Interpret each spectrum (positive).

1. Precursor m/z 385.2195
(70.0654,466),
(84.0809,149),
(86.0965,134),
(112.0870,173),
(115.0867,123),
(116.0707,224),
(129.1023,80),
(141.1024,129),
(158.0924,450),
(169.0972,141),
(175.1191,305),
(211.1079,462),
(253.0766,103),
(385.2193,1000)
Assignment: Best ion formula, uncertain: C16H29N6O5+. This scan alone may not settle the call. Estimated probability 0.74. It comes off at 0.6 min.
Peak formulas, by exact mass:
- 385.2193 C16H29N6O5+ precursor
- 211.1079 C10H15N2O3+
- 175.1191 C6H15N4O2+
- 169.0972 C8H13N2O2+
- 158.0924 C6H12N3O2+
- 141.1024 C7H13N2O+
- 129.1023 C6H13N2O+
- 116.0707 C5H10NO2+
- 115.0867 C5H11N2O+
- 112.0870 C5H10N3+
- 86.0965 C5H12N+
- 84.0809 C5H10N+
- 70.0654 C4H8N+

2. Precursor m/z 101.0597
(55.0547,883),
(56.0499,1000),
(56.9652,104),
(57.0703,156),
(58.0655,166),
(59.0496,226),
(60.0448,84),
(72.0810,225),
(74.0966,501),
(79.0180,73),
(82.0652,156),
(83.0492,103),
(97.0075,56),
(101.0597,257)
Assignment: Ion C5H9O2+, likely [M+H]+ of C5H8O2; structure open. It comes off at 0.8 min.

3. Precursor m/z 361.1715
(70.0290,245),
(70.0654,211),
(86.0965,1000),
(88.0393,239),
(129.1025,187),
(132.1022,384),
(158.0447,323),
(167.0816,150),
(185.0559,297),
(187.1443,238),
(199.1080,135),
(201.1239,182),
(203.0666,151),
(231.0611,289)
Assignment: Best ion formula, uncertain: C14H25N4O7+. Estimated probability 0.70. It comes off at 0.8 min.
Peak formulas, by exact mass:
- 231.0611 C8H11N2O6+
- 203.0666 C7H11N2O5+
- 201.1239 C9H17N2O3+
- 199.1080 C9H15N2O3+
- 187.1443 C9H19N2O2+
- 185.0559 C7H9N2O4+
- 167.0816 C8H11N2O2+
- 158.0447 C6H8NO4+
- 132.1022 C6H14NO2+
- 129.1025 C6H13N2O+
- 88.0393 C3H6NO2+
- 86.0965 C5H12N+
- 70.0654 C4H8N+
- 70.0290 C3H4NO+
Ranked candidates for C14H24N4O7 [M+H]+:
- Ile-Asp-Asn, CCC(C)C(N)C(=O)NC(CC(=O)O)C(=O)NC(CC(N)=O)C(=O)O (0.06)
- Leu-Asp-Asn, CC(C)CC(N)C(=O)NC(CC(=O)O)C(=O)NC(CC(N)=O)C(=O)O (0.05)
- something else (0.89)

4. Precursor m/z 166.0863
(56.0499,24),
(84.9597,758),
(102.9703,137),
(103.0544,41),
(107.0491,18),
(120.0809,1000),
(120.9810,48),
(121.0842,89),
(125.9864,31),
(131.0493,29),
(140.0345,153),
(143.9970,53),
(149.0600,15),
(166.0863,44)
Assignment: Ion C9H12NO2+, likely [M+H]+ of C9H11NO2; structure open. Much of the strong signal is not assigned to this ion. It comes off at 0.9 min.

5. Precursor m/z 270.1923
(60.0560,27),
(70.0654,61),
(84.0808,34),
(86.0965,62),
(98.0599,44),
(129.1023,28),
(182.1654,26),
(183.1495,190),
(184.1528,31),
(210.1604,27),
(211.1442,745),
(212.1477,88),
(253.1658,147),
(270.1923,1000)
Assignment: [M+H]+ of C12H23N5O2; a weak lead is cyclo(L-Leu-Arg), CC(C)CC1NC(=O)C(CCCNC(=N)N)NC1=O or something close to it. Likely class: Carboxylic acids and derivatives. Estimated probability 0.51. It comes off at 0.9 min.
Peak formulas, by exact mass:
- 270.1923 C12H24N5O2+ precursor
- 253.1658 C12H21N4O2+ (loss of NH3)
- 211.1442 C11H19N2O2+ (loss of CH5N3)
- 183.1495 C10H19N2O+ (loss of C2H5N3O)
- 98.0599 C5H8NO+
- 86.0965 C5H12N+
- 84.0808 C5H10N+
- 70.0654 C4H8N+
Ranked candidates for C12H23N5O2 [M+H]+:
- cyclo(L-Leu-Arg), CC(C)CC1NC(=O)C(CCCNC(=N)N)NC1=O (0.36)
- CCC(C)C1NC(=O)C(CCCNC(=N)N)NC1=O (in silico) (0.08)
- something else (0.56)

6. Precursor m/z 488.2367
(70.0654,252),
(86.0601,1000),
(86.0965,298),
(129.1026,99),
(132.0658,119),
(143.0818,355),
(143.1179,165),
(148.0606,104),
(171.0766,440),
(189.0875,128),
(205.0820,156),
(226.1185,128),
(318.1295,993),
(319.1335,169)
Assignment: [M+H]+ of C20H33N5O9; a weak lead is CC(C)CC(NC(=O)CN)C(=O)N1CC(O)CC1C(=O)NCC(=O)NC(CCC(=O)O)C(=O)O or something close to it. Estimated probability 0.51. It comes off at 0.9 min.
Peak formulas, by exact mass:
- 318.1295 C12H20N3O7+
- 226.1185 C10H16N3O3+
- 205.0820 C7H13N2O5+
- 189.0875 C7H13N2O4+
- 171.0766 C7H11N2O3+
- 148.0606 C5H10NO4+
- 143.1179 C7H15N2O+
- 143.0818 C6H11N2O2+
- 132.0658 C5H10NO3+
- 129.1026 C6H13N2O+
- 86.0965 C5H12N+
- 86.0601 C4H8NO+
- 70.0654 C4H8N+
Ranked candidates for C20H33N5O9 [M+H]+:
- CC(C)CC(NC(=O)CN)C(=O)N1CC(O)CC1C(=O)NCC(=O)NC(CCC(=O)O)C(=O)O (0.41)
- CCC(C)C(NC(=O)CN)C(=O)N1CC(O)CC1C(=O)NCC(=O)NC(CCC(=O)O)C(=O)O (in silico) (0.04)
- something else (0.55)

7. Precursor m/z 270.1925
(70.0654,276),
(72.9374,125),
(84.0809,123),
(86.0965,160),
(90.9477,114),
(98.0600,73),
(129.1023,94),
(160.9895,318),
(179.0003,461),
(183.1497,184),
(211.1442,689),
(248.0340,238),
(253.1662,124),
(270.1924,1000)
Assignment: Best ion formula, uncertain: C12H24N5O2+. Estimated probability 0.58. It comes off at 1.2 min.
Peak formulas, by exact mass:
- 270.1924 C12H24N5O2+ precursor
- 253.1662 C12H21N4O2+ (loss of NH3)
- 211.1442 C11H19N2O2+ (loss of CH5N3)
- 183.1497 C10H19N2O+ (loss of C2H5N3O)
- 129.1023 C6H13N2O+
- 98.0600 C5H8NO+
- 86.0965 C5H12N+
- 84.0809 C5H10N+
- 70.0654 C4H8N+
Ranked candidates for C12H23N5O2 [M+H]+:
- cyclo(L-Leu-Arg), CC(C)CC1NC(=O)C(CCCNC(=N)N)NC1=O (0.38)
- CCC(C)C1NC(=O)C(CCCNC(=N)N)NC1=O (in silico) (0.03)
- something else (0.59)

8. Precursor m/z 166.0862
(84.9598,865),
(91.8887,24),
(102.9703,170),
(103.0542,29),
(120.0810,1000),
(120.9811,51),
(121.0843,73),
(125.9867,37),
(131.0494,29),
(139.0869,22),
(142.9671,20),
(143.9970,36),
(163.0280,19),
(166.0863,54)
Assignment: [M+H]+ of C9H11NO2; best candidate, uncertain: Phenylalanine, NC(Cc1ccccc1)C(=O)O. Much of the strong signal is not assigned to this ion. It comes off at 1.2 min.

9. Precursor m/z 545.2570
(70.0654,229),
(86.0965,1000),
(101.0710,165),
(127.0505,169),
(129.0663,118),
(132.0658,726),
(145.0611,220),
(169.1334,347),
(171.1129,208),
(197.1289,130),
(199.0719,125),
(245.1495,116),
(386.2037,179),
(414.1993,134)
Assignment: Best ion formula, uncertain: C22H37N6O10+. This scan alone may not settle the call. Estimated probability 0.65. It comes off at 1.2 min.
Peak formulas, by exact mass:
- 414.1993 C17H28N5O7+
- 245.1495 C11H21N2O4+
- 197.1289 C10H17N2O2+
- 171.1129 C8H15N2O2+
- 169.1334 C9H17N2O+
- 145.0611 C5H9N2O3+
- 132.0658 C5H10NO3+
- 129.0663 C5H9N2O2+
- 127.0505 C5H7N2O2+
- 101.0710 C4H9N2O+
- 86.0965 C5H12N+
- 70.0654 C4H8N+

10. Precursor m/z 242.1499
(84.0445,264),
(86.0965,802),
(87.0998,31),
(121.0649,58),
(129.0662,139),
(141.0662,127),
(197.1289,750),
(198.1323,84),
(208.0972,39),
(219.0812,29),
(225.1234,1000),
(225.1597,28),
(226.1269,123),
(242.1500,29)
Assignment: [M+H]+ of C11H19N3O3; a weak lead is CC(C)CC1NC(=O)C(CCC(N)=O)NC1=O or something close to it. Likely class: Carboxylic acids and derivatives. Estimated probability 0.62. It comes off at 1.3 min.
Peak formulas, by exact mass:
- 242.1500 C11H20N3O3+ precursor
- 225.1234 C11H17N2O3+ (loss of NH3)
- 197.1289 C10H17N2O2+ (loss of CH3NO)
- 141.0662 C6H9N2O2+
- 129.0662 C5H9N2O2+
- 121.0649 C8H9O+
- 86.0965 C5H12N+
- 84.0445 C4H6NO+
Ranked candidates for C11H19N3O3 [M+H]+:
- CC(C)CC1NC(=O)C(CCC(N)=O)NC1=O (0.62)
- 3-(5-butan-2-yl-3,6-dioxopiperazin-2-yl)propanamide, CCC(C)C1NC(=O)C(CCC(N)=O)NC1=O (in silico) (0.03)
- something else (0.35)

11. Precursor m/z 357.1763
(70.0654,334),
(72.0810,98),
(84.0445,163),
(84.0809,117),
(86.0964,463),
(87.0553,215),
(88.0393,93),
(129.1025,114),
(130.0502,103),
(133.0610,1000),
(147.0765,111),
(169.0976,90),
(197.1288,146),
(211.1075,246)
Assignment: Ion C15H25N4O6+, likely [M+H]+ of C15H24N4O6; structure open. Estimated probability 0.82. It comes off at 1.3 min.
Peak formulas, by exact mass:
- 211.1075 C10H15N2O3+
- 197.1288 C10H17N2O2+
- 169.0976 C8H13N2O2+
- 147.0765 C5H11N2O3+
- 133.0610 C4H9N2O3+
- 130.0502 C5H8NO3+
- 129.1025 C6H13N2O+
- 88.0393 C3H6NO2+
- 87.0553 C3H7N2O+
- 86.0964 C5H12N+
- 84.0809 C5H10N+
- 84.0445 C4H6NO+
- 72.0810 C4H10N+
- 70.0654 C4H8N+

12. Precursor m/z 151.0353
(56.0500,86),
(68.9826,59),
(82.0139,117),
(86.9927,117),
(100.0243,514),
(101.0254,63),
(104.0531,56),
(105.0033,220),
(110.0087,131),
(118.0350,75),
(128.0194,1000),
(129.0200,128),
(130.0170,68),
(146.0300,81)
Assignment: Likely magnesium adduct ion: MgC5H7N2O2+. Estimated probability 0.79. It comes off at 1.3 min.

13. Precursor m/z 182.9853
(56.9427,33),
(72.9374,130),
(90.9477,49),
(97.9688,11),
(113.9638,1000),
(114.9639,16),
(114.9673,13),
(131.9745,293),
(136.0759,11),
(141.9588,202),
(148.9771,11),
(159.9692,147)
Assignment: Likely inorganic or metal-containing ion. Estimated probability 0.80. It comes off at 1.3 min.

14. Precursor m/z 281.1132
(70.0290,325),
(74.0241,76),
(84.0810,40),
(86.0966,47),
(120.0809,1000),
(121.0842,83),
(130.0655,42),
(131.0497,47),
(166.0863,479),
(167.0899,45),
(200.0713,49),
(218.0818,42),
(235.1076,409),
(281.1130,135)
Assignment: [M+H]+ of C13H16N2O5; best candidate, uncertain: beta-aspartyl-phenylalanine, NC(CC(=O)NC(Cc1ccccc1)C(=O)O)C(=O)O. Estimated probability 0.61. It comes off at 1.3 min.
Peak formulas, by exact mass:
- 281.1130 C13H17N2O5+ precursor
- 235.1076 C12H15N2O3+ (loss of CH2O2)
- 218.0818 C12H12NO3+ (loss of CH5NO2)
- 200.0713 C12H10NO2+ (loss of CH7NO3)
- 166.0863 C9H12NO2+
- 131.0497 C9H7O+
- 130.0655 C9H8N+
- 120.0809 C8H10N+
- 86.0966 C5H12N+
- 84.0810 C5H10N+
- 74.0241 C2H4NO2+
- 70.0290 C3H4NO+
Ranked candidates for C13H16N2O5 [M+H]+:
- beta-aspartyl-phenylalanine, NC(CC(=O)NC(Cc1ccccc1)C(=O)O)C(=O)O (0.61)
- Asp-Phe, NC(CC(=O)O)C(=O)NC(Cc1ccccc1)C(=O)O (0.05)
- something else (0.34)

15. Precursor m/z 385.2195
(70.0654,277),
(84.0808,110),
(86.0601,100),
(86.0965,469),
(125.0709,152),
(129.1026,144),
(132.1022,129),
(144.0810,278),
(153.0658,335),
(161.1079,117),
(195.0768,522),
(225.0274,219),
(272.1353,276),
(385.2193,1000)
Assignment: Best ion formula, uncertain: C16H29N6O5+. This scan alone may not settle the call. Estimated probability 0.83. It comes off at 1.4 min.
Peak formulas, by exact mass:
- 385.2193 C16H29N6O5+ precursor
- 272.1353 C10H18N5O4+
- 195.0768 C9H11N2O3+
- 161.1079 C10H13N2+
- 153.0658 C7H9N2O2+
- 144.0810 C10H10N+
- 132.1022 C6H14NO2+
- 129.1026 C6H13N2O+
- 125.0709 C6H9N2O+
- 86.0965 C5H12N+
- 86.0601 C4H8NO+
- 84.0808 C5H10N+
- 70.0654 C4H8N+

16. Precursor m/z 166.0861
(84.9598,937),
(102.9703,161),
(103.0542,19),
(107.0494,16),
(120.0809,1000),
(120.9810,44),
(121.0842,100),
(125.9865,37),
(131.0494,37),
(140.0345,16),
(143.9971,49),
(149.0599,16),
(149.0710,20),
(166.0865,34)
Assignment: [M+H]+ of C9H11NO2; best candidate, uncertain: Phenylalanine, NC(Cc1ccccc1)C(=O)O. Much of the strong signal is not assigned to this ion. It comes off at 1.4 min.

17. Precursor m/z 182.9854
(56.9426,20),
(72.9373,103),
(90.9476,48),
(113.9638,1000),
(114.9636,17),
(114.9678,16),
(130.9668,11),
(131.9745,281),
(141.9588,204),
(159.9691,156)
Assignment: Likely inorganic or metal-containing ion. Estimated probability 0.80. It comes off at 1.5 min.

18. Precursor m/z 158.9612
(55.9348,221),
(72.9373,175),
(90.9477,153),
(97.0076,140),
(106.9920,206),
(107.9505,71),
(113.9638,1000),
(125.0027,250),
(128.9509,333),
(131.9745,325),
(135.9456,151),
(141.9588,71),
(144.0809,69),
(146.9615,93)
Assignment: Likely inorganic or metal-containing ion. Estimated probability 0.80. It comes off at 1.5 min.

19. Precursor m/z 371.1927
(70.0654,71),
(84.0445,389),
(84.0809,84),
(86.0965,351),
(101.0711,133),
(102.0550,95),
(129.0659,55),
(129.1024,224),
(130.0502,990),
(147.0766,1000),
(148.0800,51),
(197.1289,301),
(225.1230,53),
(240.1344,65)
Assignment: Ion C16H27N4O6+, likely [M+H]+ of C16H26N4O6; structure open. Likely class: Carboxylic acids and derivatives. Estimated probability 0.80. It comes off at 1.6 min.
Peak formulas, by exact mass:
- 240.1344 C11H18N3O3+
- 225.1230 C11H17N2O3+
- 197.1289 C10H17N2O2+
- 147.0766 C5H11N2O3+
- 130.0502 C5H8NO3+
- 129.1024 C6H13N2O+
- 129.0659 C5H9N2O2+
- 102.0550 C4H8NO2+
- 101.0711 C4H9N2O+
- 86.0965 C5H12N+
- 84.0809 C5H10N+
- 84.0445 C4H6NO+
- 70.0654 C4H8N+
Ranked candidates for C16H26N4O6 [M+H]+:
- CC(C)CC(NC(=O)C1CCC(=O)N1)C(=O)NC(CCC(N)=O)C(=O)O (in silico) (0.07)
- CCC(C)C(NC(=O)C1CCC(=O)N1)C(=O)NC(CCC(N)=O)C(=O)O (in silico) (0.05)
- something else (0.88)

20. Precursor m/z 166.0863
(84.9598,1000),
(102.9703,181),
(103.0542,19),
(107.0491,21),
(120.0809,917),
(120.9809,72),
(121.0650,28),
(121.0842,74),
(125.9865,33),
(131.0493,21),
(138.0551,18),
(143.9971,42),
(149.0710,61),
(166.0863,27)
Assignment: Ion C9H12NO2+, likely [M+H]+ of C9H11NO2; structure open. Much of the strong signal is not assigned to this ion. It comes off at 1.6 min.

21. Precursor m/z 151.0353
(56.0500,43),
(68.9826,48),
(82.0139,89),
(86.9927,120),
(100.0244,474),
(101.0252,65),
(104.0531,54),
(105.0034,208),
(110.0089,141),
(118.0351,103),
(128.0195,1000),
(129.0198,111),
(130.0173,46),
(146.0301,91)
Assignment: Likely magnesium adduct ion: MgC5H7N2O2+. Estimated probability 0.79. It comes off at 1.7 min.

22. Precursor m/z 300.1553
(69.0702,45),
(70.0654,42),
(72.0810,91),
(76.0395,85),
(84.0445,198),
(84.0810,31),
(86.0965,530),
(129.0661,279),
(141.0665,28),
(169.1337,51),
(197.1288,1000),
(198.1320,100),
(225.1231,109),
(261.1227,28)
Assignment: Ion C13H22N3O5+, likely [M+H]+ of C13H21N3O5; structure open. Estimated probability 0.80. It comes off at 1.7 min.
Peak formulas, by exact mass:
- 225.1231 C11H17N2O3+ (loss of C2H5NO2)
- 197.1288 C10H17N2O2+
- 169.1337 C9H17N2O+
- 129.0661 C5H9N2O2+
- 86.0965 C5H12N+
- 84.0445 C4H6NO+
- 76.0395 C2H6NO2+
- 72.0810 C4H10N+
- 70.0654 C4H8N+
- 69.0702 C5H9+

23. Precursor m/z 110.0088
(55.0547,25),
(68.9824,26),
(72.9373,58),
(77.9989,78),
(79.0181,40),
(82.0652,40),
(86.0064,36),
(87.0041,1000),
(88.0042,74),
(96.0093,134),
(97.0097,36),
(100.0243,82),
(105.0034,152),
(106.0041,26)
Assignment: Likely magnesium adduct ion: MgC3H4NO2+. Estimated probability 0.94. It comes off at 1.7 min.

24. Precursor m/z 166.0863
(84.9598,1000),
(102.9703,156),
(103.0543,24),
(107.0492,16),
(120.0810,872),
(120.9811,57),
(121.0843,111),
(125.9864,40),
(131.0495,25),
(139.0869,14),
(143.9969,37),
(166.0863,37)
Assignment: [M+H]+ of C9H11NO2; best candidate, uncertain: Phenylalanine, NC(Cc1ccccc1)C(=O)O. Much of the strong signal is not assigned to this ion. It comes off at 1.8 min.

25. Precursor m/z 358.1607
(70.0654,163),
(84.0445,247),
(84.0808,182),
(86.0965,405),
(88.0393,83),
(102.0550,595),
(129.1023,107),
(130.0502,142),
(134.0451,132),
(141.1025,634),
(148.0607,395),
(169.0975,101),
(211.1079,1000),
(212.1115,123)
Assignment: Ion C15H24N3O7+, likely [M+H]+ of C15H23N3O7; structure open. This scan alone may not settle the call. Estimated probability 0.74. It comes off at 1.8 min.
Peak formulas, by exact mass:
- 211.1079 C10H15N2O3+
- 169.0975 C8H13N2O2+
- 148.0607 C5H10NO4+
- 141.1025 C7H13N2O+
- 134.0451 C4H8NO4+
- 130.0502 C5H8NO3+
- 129.1023 C6H13N2O+
- 102.0550 C4H8NO2+
- 88.0393 C3H6NO2+
- 86.0965 C5H12N+
- 84.0808 C5H10N+
- 84.0445 C4H6NO+
- 70.0654 C4H8N+

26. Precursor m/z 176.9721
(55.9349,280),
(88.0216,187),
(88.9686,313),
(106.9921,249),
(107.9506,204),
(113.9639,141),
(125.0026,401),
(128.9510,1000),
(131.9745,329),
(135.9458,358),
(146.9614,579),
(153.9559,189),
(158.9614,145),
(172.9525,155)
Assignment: Likely inorganic or metal-containing ion. Estimated probability 0.80. It comes off at 1.8 min.

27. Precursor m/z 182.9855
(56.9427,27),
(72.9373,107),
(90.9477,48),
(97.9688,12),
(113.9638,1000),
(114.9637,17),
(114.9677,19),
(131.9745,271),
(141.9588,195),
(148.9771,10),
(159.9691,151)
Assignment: Likely inorganic or metal-containing ion. Estimated probability 0.80. It comes off at 1.9 min.

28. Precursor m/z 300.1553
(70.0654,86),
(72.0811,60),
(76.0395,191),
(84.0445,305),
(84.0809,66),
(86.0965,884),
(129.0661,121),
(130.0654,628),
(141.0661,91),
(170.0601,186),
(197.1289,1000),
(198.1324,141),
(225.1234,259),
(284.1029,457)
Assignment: Best ion formula, uncertain: C13H22N3O5+. Estimated probability 0.63. It comes off at 2.0 min.
Peak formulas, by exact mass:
- 225.1234 C11H17N2O3+ (loss of C2H5NO2)
- 197.1289 C10H17N2O2+
- 170.0601 C11H8NO+
- 141.0661 C6H9N2O2+
- 130.0654 C9H8N+
- 129.0661 C5H9N2O2+
- 86.0965 C5H12N+
- 84.0809 C5H10N+
- 84.0445 C4H6NO+
- 76.0395 C2H6NO2+
- 72.0811 C4H10N+
- 70.0654 C4H8N+

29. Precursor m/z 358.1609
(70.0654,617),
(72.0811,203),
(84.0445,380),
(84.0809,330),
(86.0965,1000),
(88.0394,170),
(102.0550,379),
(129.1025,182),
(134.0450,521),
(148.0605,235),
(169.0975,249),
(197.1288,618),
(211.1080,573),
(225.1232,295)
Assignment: Ion C15H24N3O7+, likely [M+H]+ of C15H23N3O7; structure open. Estimated probability 0.75. It comes off at 2.0 min.
Peak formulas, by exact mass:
- 225.1232 C11H17N2O3+
- 211.1080 C10H15N2O3+
- 197.1288 C10H17N2O2+
- 169.0975 C8H13N2O2+
- 148.0605 C5H10NO4+
- 134.0450 C4H8NO4+
- 129.1025 C6H13N2O+
- 102.0550 C4H8NO2+
- 88.0394 C3H6NO2+
- 86.0965 C5H12N+
- 84.0809 C5H10N+
- 84.0445 C4H6NO+
- 72.0811 C4H10N+
- 70.0654 C4H8N+

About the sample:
Species: Clostridium sporogenes
MS platform: Q Exactive
Preparation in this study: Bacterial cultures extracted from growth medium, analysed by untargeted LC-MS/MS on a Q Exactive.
Time: 72 h
Material: bacterial culture
Strain: G000007625 | Clostridium sporogenes ATCC 15579
Treatment: no bile acids (control)
Title: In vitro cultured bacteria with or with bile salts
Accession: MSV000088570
